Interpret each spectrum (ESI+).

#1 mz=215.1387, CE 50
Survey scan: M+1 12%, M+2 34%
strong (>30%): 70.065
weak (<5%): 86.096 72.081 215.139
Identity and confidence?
Likely H-Pro-Val-OH, CC(C)C(NC(=O)C1CCCN1)C(=O)O or a close isomer (C10H18N2O3, [M+H]+). Estimated probability 0.78. tR 549 s.
Ranked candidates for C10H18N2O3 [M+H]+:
0.78 H-Pro-Val-OH, CC(C)C(NC(=O)C1CCCN1)C(=O)O
0.22 not listed

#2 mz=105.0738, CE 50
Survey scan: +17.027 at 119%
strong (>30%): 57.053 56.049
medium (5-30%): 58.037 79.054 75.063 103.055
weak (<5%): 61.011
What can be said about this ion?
Ion formula C4H10NO2+; adduct and structure open. The selected precursor is its M+1 isotope peak. tR 549 s.

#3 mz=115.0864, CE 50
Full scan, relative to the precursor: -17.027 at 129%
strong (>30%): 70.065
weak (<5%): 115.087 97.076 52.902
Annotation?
Neutral losses: CH3NO to 70.065. Ion formula C5H11N2O+; adduct and structure open. Estimated probability 1.00. tR 550 s.
Ranked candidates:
0.30 Ornithine, NCCCC(N)C(=O)O as [M+H-H2O]+
0.07 prolinamide, NC(=O)C1CCCN1 as [M+H]+
0.04 3-aminopiperidin-2-one, NC1CCCNC1=O as [M+H]+
0.59 not listed

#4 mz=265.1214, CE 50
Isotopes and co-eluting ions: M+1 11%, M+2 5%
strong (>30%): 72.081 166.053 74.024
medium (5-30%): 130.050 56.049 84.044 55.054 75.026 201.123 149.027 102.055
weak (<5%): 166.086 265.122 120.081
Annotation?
Tentatively CC(C)C(N)C(=O)NC(CC[S+](C)[O-])C(=O)O or a related isomer (C10H20N2O4S, [M+H]+). Estimated probability 0.65. tR 550 s.
Ranked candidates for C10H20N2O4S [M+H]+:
0.65 CC(C)C(N)C(=O)NC(CC[S+](C)[O-])C(=O)O
0.35 not listed

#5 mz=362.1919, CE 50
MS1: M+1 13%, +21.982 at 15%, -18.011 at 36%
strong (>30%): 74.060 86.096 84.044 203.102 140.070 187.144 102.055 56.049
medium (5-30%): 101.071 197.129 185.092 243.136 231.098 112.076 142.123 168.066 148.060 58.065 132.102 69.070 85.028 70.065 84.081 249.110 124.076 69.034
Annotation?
Tentatively Thr-Glu-Ile, CCC(C)C(NC(=O)C(CCC(=O)O)NC(=O)C(N)C(C)O)C(=O)O or a related isomer (C15H27N3O7, [M+H]+). Estimated probability 0.51. tR 550 s.
Ranked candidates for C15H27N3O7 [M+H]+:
0.17 Thr-Glu-Ile, CCC(C)C(NC(=O)C(CCC(=O)O)NC(=O)C(N)C(C)O)C(=O)O
0.03 Thr-Ile-Glu, CCC(C)C(NC(=O)C(N)C(C)O)C(=O)NC(CCC(=O)O)C(=O)O
0.80 not listed

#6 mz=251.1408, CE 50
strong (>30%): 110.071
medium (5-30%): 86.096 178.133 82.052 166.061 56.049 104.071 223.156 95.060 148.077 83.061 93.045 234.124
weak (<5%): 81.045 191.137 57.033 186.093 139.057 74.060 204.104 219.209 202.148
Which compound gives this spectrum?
Fragments with one fitting formula: 104.071 C4H10NO2+, 95.060 C5H7N2+, 86.096 C5H12N+, 83.061 C4H7N2+, 56.049 C3H6N+. No confident formula. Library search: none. The spectrum may be mixed. tR 550 s.

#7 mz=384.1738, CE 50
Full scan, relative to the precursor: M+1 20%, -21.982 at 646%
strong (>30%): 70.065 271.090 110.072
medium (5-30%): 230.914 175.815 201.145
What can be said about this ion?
C15H27N3NaO7+; most likely C15H27N3O7 as [M+Na]+. No structure assigned. A better scan would help confirm this. Estimated probability 0.93. tR 550 s.

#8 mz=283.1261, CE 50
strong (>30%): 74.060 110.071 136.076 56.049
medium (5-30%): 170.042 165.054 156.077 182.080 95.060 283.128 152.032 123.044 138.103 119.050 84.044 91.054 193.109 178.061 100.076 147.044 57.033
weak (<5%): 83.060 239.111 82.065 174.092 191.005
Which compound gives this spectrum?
Likely Leu-Glu, CC(C)CC(N)C(=O)NC(CCC(=O)O)C(=O)O or a close isomer (C11H20N2O5, [M+Na]+). Another ion of the same compound would help confirm this. Estimated probability 0.82. The spectrum may be mixed. tR 550 s.

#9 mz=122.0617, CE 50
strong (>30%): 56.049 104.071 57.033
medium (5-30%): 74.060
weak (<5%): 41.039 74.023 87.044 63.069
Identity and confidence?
Fragments with one fitting formula: 74.060 C3H8NO+, 56.049 C3H6N+. No confident formula. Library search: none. The spectrum may be mixed. tR 550 s.

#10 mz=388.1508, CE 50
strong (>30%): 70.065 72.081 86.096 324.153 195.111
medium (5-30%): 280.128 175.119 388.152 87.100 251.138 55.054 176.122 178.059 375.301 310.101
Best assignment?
Fragments with one fitting formula: 86.096 C5H12N+, 72.081 C4H10N+, 70.065 C4H8N+, 55.054 C4H7+. No confident formula. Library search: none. The spectrum may be mixed. tR 551 s.

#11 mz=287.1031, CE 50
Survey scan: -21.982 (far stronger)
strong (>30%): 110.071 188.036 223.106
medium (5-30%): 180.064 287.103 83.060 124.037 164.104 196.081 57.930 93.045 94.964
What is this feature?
C10H20N2NaO4S+; most likely C10H20N2O4S as [M+Na]+. No structure assigned. A better scan would help confirm this. Estimated probability 0.78. tR 551 s.
Ranked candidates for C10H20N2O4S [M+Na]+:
0.22 CC(C)C(N)C(=O)NC(CC[S+](C)[O-])C(=O)O
0.05 CC(C)C(NC(=O)C(N)CCS(C)=O)C(=O)O (in silico)
0.73 not listed

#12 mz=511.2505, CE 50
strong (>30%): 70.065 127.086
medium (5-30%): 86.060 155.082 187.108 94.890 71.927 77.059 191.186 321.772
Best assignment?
Tentatively CC(NC(=O)C1CCCN1C(=O)CNC(=O)C1CC(O)CN1C(=O)C1CCCN1C(=O)CN)C(=O)O or a related isomer (C22H34N6O8, [M+H]+). Estimated probability 0.52. tR 551 s.
Ranked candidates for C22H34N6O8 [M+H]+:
0.52 CC(NC(=O)C1CCCN1C(=O)CNC(=O)C1CC(O)CN1C(=O)C1CCCN1C(=O)CN)C(=O)O
0.48 not listed

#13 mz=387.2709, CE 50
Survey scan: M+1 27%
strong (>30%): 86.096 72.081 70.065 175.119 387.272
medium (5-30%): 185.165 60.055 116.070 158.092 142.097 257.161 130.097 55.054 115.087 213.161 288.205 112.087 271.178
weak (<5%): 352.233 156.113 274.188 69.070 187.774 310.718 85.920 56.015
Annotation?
Tentatively VIR, CCC(C)C(NC(=O)C(N)C(C)C)C(=O)NC(CCCN=C(N)N)C(=O)O or a related isomer (C17H34N6O4, [M+H]+). Estimated probability 0.52. tR 551 s.
Ranked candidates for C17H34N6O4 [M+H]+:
0.18 VIR, CCC(C)C(NC(=O)C(N)C(C)C)C(=O)NC(CCCN=C(N)N)C(=O)O
0.10 valylleucylarginine, CC(C)CC(NC(=O)C(N)C(C)C)C(=O)NC(CCCN=C(N)N)C(=O)O
0.72 not listed

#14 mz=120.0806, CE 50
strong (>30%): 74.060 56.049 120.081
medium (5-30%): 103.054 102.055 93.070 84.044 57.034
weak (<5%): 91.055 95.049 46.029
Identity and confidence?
Ion formula C8H10N+; adduct and structure open. Estimated probability 0.98. The spectrum may be mixed. tR 551 s.

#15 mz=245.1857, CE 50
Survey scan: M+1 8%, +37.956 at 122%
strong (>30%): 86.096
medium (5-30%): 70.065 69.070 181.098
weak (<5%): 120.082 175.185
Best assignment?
Tentatively H-Leu-Ile-OH, CCC(C)C(NC(=O)C(N)CC(C)C)C(=O)O or a related isomer (C12H24N2O3, [M+H]+). Likely class: Carboxylic acids and derivatives. Estimated probability 0.58. tR 551 s.

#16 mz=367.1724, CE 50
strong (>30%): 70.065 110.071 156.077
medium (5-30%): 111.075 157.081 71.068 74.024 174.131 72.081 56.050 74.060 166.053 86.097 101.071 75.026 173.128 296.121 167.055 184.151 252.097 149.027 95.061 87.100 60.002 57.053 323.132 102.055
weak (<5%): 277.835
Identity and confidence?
C14H28N3O6S+; most likely C14H27N3O6S as [M+H]+. No structure assigned. The selected precursor is its M+1 isotope peak. Estimated probability 0.92. The spectrum may be mixed. tR 552 s.

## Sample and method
Source: Escherichia coli
Acquired on: Thermo Orbitrap Exploris 240
Material: culture supernatant
Dose: 4x MIC
Strain: clinical isolate
Time: 0 h
Data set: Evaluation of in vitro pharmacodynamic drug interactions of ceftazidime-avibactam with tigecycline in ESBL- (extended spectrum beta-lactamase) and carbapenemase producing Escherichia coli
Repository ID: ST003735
